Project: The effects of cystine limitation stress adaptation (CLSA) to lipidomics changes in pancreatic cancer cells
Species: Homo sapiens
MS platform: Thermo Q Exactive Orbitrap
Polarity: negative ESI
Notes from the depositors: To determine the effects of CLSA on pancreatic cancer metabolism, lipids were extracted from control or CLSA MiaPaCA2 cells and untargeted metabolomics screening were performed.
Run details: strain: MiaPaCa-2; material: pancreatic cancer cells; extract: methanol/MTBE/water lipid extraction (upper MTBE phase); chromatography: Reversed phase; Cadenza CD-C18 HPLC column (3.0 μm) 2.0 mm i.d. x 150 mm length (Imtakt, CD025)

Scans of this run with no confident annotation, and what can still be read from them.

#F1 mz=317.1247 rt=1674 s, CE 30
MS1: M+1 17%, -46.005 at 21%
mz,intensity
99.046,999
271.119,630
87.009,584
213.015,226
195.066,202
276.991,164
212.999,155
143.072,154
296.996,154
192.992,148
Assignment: Tentative composition C14H21O8-.

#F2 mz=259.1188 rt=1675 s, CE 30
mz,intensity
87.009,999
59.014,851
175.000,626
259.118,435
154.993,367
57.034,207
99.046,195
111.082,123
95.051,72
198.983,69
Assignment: Tentative composition C12H19O6-. Confidence 0.82. The spectrum may be mixed.
Peak assignments: 57.034: C3H5O- | 59.014: C2H3O2- | 87.009: C3H3O3- loss of C9H16O3 | 95.051: C6H7O- loss of C6H12O5 | 99.046: C5H7O2- loss of C7H12O4 | 111.082: C7H11O- loss of C5H8O5 | 259.118: C12H19O6- precursor

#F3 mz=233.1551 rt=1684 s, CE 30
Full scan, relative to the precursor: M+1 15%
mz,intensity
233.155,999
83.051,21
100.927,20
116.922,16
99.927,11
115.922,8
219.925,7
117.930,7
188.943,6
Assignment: Composition C15H21O2-; not identified further.
